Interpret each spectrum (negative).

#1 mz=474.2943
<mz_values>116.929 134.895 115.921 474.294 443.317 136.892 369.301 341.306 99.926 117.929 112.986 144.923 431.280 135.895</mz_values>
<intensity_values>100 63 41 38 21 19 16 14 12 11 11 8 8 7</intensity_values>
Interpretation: The ion is C28H41O6-. The selected precursor is its M+1 isotope peak.

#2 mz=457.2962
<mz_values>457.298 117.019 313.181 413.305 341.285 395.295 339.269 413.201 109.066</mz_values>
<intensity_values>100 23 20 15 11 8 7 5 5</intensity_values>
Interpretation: Ion C28H41O5-, likely [M-H]- of C28H42O5; structure open.
Peak formulas, by exact mass: m/z 109.066 C7H9O-; m/z 117.019 C4H5O4-; m/z 313.181 C20H25O3-; m/z 339.269 C24H35O-; m/z 341.285 C24H37O-; m/z 395.295 C27H39O2-; m/z 457.298 precursor

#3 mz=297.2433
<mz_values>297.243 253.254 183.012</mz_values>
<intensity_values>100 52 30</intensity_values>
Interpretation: The ion is C18H33O3-. Likely class: Fatty Acyls. This scan alone may not settle the call.
Peak formulas, by exact mass: m/z 253.254 C17H33O-; m/z 297.243 precursor

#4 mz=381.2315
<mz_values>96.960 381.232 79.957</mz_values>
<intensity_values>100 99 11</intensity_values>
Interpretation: [M-H]- of C18H38O6S; a weak lead is 2-(2-tetradecoxyethoxy)ethyl hydrogen sulfate, CCCCCCCCCCCCCCOCCOCCOS(=O)(=O)O or something close to it. Likely class: Organic sulfuric acids and derivatives.
Structure candidates for C18H38O6S [M-H]-, most likely first: 2-(2-tetradecoxyethoxy)ethyl hydrogen sulfate, CCCCCCCCCCCCCCOCCOCCOS(=O)(=O)O: 0.60; none of these: 0.40
Peak formulas, by exact mass: m/z 96.960 HO4S-; m/z 381.232 precursor

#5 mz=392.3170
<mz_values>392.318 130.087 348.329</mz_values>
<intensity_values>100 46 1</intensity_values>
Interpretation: A weak lead: FA 18:2 amide of leucine, C24H43NO3, [M-H]-.
Peak formulas, by exact mass: m/z 130.087 C6H12NO2-; m/z 392.318 precursor

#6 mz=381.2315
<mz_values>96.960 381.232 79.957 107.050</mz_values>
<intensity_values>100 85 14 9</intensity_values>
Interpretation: [M-H]- of C18H38O6S; a weak lead is 2-(2-tetradecoxyethoxy)ethyl hydrogen sulfate, CCCCCCCCCCCCCCOCCOCCOS(=O)(=O)O or something close to it. Likely class: Organic sulfuric acids and derivatives.
Structure candidates for C18H38O6S [M-H]-, most likely first: 2-(2-tetradecoxyethoxy)ethyl hydrogen sulfate, CCCCCCCCCCCCCCOCCOCCOS(=O)(=O)O: 0.59; none of these: 0.41
Peak formulas, by exact mass: m/z 96.960 HO4S-; m/z 107.050 C7H7O-; m/z 381.232 precursor

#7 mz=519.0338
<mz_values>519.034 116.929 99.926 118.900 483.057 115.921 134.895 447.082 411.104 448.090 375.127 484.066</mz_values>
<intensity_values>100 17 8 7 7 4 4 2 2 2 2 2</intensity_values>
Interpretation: Likely inorganic or metal-containing ion.

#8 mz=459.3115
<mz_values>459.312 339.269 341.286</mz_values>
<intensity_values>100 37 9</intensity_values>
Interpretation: Ion C28H43O5-, likely [M-H]- of C28H44O5; structure open. This scan alone may not settle the call.
Peak formulas, by exact mass: m/z 339.269 C24H35O-; m/z 341.286 C24H37O-; m/z 459.312 precursor

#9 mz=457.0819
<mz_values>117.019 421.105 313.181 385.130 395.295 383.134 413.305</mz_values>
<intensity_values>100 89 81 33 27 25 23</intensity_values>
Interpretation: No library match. No formula scored well. Losses from the precursor: HCl to 421.105. Small ions: 117.019 C4H5O4-.

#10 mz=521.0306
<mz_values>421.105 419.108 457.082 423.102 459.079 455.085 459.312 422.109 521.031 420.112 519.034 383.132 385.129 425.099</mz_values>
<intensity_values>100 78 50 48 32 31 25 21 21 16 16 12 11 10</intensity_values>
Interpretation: Likely inorganic or metal-containing ion. This scan alone may not settle the call.

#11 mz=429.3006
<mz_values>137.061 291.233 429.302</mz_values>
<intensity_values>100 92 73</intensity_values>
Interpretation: The ion is C27H41O4-. Likely class: Prenol lipids.
Peak formulas, by exact mass: m/z 137.061 C8H9O2-; m/z 291.233 C19H31O2-; m/z 429.302 precursor

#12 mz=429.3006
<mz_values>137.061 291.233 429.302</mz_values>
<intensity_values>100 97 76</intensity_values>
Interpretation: The ion is C27H41O4-. Likely class: Prenol lipids.
Peak formulas, by exact mass: m/z 137.061 C8H9O2-; m/z 291.233 C19H31O2-; m/z 429.302 precursor

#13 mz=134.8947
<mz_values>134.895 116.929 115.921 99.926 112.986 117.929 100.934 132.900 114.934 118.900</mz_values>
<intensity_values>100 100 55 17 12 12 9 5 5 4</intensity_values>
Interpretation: Likely inorganic or metal-containing ion.

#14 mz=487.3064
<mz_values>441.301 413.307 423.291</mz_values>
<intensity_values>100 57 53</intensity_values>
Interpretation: The ion is C29H43O6-.
Peak formulas, by exact mass: m/z 413.307 C27H41O3-; m/z 423.291 C28H39O3-; m/z 441.301 C28H41O4-

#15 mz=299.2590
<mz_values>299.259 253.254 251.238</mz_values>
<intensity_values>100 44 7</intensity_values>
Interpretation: The ion is C18H35O3-. Likely class: Fatty Acyls.
Peak formulas, by exact mass: m/z 251.238 C17H31O-; m/z 253.254 C17H33O-; m/z 299.259 precursor

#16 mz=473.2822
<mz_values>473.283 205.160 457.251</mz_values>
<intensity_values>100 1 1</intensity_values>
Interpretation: Ion C28H42O4P-, likely [M-H]- of C28H43O4P; structure open. This scan alone may not settle the call.
Structure candidates for C28H43O4P [M-H]-, most likely first: bis(2,4-ditert-butylphenyl) hydrogen phosphate, CC(C)(C)c1ccc(OP(=O)(O)Oc2ccc(C(C)(C)C)cc2C(C)(C)C)c(C(C)(C)C)c1: 0.39; bis(3,5-ditert-butyl-4-hydroxyphenyl)phosphinic acid, CC(C)(C)c1cc(P(=O)(O)c2cc(C(C)(C)C)c(O)c(C(C)(C)C)c2)cc(C(C)(C)C)c1O: 0.10; bis(3,5-ditert-butylphenyl) hydrogen phosphate, CC(C)(C)c1cc(OP(=O)(O)Oc2cc(C(C)(C)C)cc(C(C)(C)C)c2)cc(C(C)(C)C)c1: 0.04; none of these: 0.47
Peak formulas, by exact mass: m/z 205.160 C14H21O-; m/z 457.251 C27H38O4P-; m/z 473.283 precursor

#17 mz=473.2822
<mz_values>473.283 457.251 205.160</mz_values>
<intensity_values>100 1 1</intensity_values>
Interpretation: Ion C28H42O4P-, likely [M-H]- of C28H43O4P; structure open. This scan alone may not settle the call.
Structure candidates for C28H43O4P [M-H]-, most likely first: bis(2,4-ditert-butylphenyl) hydrogen phosphate, CC(C)(C)c1ccc(OP(=O)(O)Oc2ccc(C(C)(C)C)cc2C(C)(C)C)c(C(C)(C)C)c1: 0.39; bis(3,5-ditert-butyl-4-hydroxyphenyl)phosphinic acid, CC(C)(C)c1cc(P(=O)(O)c2cc(C(C)(C)C)c(O)c(C(C)(C)C)c2)cc(C(C)(C)C)c1O: 0.10; bis(3,5-ditert-butylphenyl) hydrogen phosphate, CC(C)(C)c1cc(OP(=O)(O)Oc2cc(C(C)(C)C)cc(C(C)(C)C)c2)cc(C(C)(C)C)c1: 0.04; none of these: 0.47
Peak formulas, by exact mass: m/z 205.160 C14H21O-; m/z 457.251 C27H38O4P-; m/z 473.283 precursor

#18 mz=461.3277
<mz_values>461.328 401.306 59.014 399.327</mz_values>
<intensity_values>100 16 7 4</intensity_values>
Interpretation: Tentative composition C28H45O5-.
Peak formulas, by exact mass: m/z 59.014 C2H3O2-; m/z 399.327 C27H43O2-; m/z 401.306 C26H41O3-; m/z 461.328 precursor

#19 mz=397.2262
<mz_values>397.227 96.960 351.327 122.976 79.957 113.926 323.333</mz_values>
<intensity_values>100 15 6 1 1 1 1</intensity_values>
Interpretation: [M-H]- of C18H38O7S; a weak lead is 2-[2-(2-dodecoxyethoxy)ethoxy]ethyl hydrogen sulfate, CCCCCCCCCCCCOCCOCCOCCOS(=O)(=O)O or something close to it. Likely class: Organic sulfuric acids and derivatives.
Structure candidates for C18H38O7S [M-H]-, most likely first: 2-[2-(2-dodecoxyethoxy)ethoxy]ethyl hydrogen sulfate, CCCCCCCCCCCCOCCOCCOCCOS(=O)(=O)O: 0.57; none of these: 0.43
Peak formulas, by exact mass: m/z 96.960 HO4S-; m/z 122.976 C2H3O4S-; m/z 397.227 precursor

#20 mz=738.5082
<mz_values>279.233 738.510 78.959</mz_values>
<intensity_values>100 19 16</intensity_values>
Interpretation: Ion C41H73NO8P-, likely [M-H]- of C41H74NO8P; structure open. Likely class: Glycerophospholipids.
Peak formulas, by exact mass: m/z 78.959 O3P-; m/z 279.233 C18H31O2-; m/z 738.510 precursor

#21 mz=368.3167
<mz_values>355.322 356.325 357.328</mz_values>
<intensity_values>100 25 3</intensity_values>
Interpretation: The ion is C22H42NO3-. This scan alone may not settle the call. Much of the strong signal is not assigned to this ion.

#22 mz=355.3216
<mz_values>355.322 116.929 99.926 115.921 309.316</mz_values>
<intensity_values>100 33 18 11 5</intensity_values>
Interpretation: Tentative composition C22H43O3-.

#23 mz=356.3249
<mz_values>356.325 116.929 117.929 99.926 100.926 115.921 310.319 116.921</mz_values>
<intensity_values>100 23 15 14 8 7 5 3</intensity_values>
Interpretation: Tentative composition C22H43O3-. The selected precursor is its M+1 isotope peak.

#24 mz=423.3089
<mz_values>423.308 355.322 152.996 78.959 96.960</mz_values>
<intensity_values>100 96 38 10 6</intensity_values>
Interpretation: Ion C23H44NaO5-, likely [M-H+HCOONa]- of C22H44O3; structure open. Likely class: Fatty Acyls. This ion alone may not settle the call.
Peak formulas, by exact mass: m/z 355.322 C22H43O3-; m/z 423.308 precursor

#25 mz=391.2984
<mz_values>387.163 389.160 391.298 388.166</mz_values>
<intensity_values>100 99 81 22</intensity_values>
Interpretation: Tentative composition C22H44ClO3-. This scan alone may not settle the call. Much of the strong signal is not assigned to this ion.

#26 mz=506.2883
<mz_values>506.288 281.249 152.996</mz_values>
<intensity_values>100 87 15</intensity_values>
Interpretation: Ion C24H45NO8P-, likely [M-H]- of C24H46NO8P; structure open. Likely class: Glycerophospholipids.
Structure candidates for C24H46NO8P [M-H]-, most likely first: CCCCCCCCC=CCCCCCCCC(=O)OCC(O)COP(=O)(O)OCCNC=O (in silico): 0.13; CCCCCCCCC=CCCCCCCCC(=O)OCC(C)OP(=O)(O)OCC(N)C(=O)O: 0.06; none of these: 0.81
Peak formulas, by exact mass: m/z 152.996 C3H6O5P-; m/z 281.249 C18H33O2-; m/z 506.288 precursor

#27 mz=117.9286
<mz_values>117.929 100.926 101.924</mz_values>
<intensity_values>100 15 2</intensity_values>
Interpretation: Likely inorganic or metal-containing ion. This scan alone may not settle the call.

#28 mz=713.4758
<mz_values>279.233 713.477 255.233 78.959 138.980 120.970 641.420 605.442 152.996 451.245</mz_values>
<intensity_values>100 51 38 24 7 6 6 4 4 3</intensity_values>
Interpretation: Tentative composition C39H70O9P-. Likely class: Glycerophospholipids.
Peak formulas, by exact mass: m/z 78.959 O3P-; m/z 120.970 C2H2O4P-; m/z 138.980 C2H4O5P-; m/z 255.233 C16H31O2-; m/z 279.233 C18H31O2-; m/z 641.420 C35H62O8P-; m/z 713.477 precursor

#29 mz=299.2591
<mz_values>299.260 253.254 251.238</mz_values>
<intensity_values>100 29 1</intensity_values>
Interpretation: The ion is C18H35O3-. Likely class: Fatty Acyls.
Peak formulas, by exact mass: m/z 253.254 C17H33O-; m/z 299.260 precursor
